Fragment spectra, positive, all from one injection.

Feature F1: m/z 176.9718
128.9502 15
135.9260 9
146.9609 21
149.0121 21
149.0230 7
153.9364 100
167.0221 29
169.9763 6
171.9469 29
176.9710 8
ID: Reads as inorganic or metal-containing ion. Estimated probability 0.80. RT 14.1 min.

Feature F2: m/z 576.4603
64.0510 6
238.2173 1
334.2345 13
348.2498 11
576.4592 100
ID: [M+Na]+ of C33H63NO5; probably NAGly 15:0/16:0, CCCCCCCCCCCCCCC(=O)OC(CCCCCCCC)CCCCCCC(=O)NCC(=O)O or a near isomer. Class: Carboxylic acids and derivatives. This scan alone may not settle the call. Estimated probability 0.82. RT 13.3 min.
Annotated peaks: m/z 334.2345 C18H33NNaO3+ | m/z 348.2498 C19H35NNaO3+ | m/z 576.4592 C33H63NNaO5+ (precursor)
Possible structures for C33H63NO5 [M+Na]+ (probability): 26% Topostin B-553, CCCCCCCCCCCCCC(CC(=O)NCC(=O)O)OC(=O)CCCCCCCCCCCC(C)C | 24% NAGly 15:0/16:0, CCCCCCCCCCCCCCC(=O)OC(CCCCCCCC)CCCCCCC(=O)NCC(=O)O | 7% CC(C)CCCCCCCCCCCC(=O)OC(CCCCCCCCCCC(C)C)CC(=O)NCC(=O)O | 5% CC(C)CCCCCCCCCCCC(CC(=O)NCC(=O)O)OC(=O)CCCCCCCCCCC(C)C | 38% none of these

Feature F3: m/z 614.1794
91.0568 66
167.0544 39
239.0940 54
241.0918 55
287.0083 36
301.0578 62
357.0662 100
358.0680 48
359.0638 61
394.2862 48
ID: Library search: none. Formula: undetermined. RT 13.7 min.

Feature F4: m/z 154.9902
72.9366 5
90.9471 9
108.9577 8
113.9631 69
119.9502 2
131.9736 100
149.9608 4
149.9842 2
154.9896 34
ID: Reads as inorganic or metal-containing ion. Estimated probability 0.80. RT 14.0 min.

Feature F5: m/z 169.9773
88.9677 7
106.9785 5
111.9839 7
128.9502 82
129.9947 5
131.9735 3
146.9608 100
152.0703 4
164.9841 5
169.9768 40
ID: Reads as inorganic or metal-containing ion. Estimated probability 0.80. RT 14.0 min.

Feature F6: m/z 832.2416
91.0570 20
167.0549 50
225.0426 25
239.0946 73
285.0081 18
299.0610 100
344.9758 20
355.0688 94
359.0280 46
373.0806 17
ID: Reads as siloxane background ion. Estimated probability 0.95. RT 13.5 min.

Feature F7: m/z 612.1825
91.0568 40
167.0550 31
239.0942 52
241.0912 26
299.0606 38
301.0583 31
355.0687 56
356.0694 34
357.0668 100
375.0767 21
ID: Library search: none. Formula: undetermined. RT 13.7 min.

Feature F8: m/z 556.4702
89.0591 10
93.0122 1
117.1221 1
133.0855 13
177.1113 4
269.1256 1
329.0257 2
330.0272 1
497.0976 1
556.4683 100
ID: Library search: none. Formula: undetermined. Small ions: 133.0855 C6H13O3+, 89.0591 C4H9O2+. Possible markers: 133.0855 (polyethylene glycol unit), 89.0591 (polyethylene glycol unit). RT 12.9 min.

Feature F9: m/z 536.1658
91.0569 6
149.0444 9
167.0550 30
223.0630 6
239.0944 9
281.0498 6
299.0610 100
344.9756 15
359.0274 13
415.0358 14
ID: Reads as siloxane background ion. Estimated probability 0.95. RT 12.6 min.

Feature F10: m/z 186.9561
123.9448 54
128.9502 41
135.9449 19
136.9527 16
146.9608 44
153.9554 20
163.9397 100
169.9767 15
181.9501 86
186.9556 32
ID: Reads as inorganic or metal-containing ion. Estimated probability 0.80. RT 14.1 min.

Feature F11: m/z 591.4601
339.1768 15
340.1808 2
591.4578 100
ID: Ion formula probably C34H64NaO6+. This scan alone may not settle the call. Estimated probability 0.81. RT 13.5 min.
Annotated peaks: m/z 339.1768 C16H28NaO6+ | m/z 591.4578 C34H64NaO6+ (precursor)

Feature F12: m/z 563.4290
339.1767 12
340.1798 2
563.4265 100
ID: Ion formula probably C32H60NaO6+. Estimated probability 0.80. RT 12.5 min.
Annotated peaks: m/z 339.1767 C16H28NaO6+ | m/z 563.4265 C32H60NaO6+ (precursor)

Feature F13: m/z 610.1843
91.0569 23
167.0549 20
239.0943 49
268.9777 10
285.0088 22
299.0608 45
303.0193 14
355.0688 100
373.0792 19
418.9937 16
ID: Reads as siloxane background ion. Estimated probability 0.95. RT 13.6 min.

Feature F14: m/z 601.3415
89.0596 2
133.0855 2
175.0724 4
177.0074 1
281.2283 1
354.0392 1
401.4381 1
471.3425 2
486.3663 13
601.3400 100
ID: Composition C36H51NaO4P+; not identified further. Another ion of the same compound would help confirm this. RT 12.7 min.

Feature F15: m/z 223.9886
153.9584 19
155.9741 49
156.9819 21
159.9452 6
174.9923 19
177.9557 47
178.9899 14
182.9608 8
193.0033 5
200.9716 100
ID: Reads as inorganic or metal-containing ion. Estimated probability 0.80. RT 14.0 min.

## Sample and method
Source given for the study: environmental samples
Instrument: LTQ Orbitrap Elite
Sample: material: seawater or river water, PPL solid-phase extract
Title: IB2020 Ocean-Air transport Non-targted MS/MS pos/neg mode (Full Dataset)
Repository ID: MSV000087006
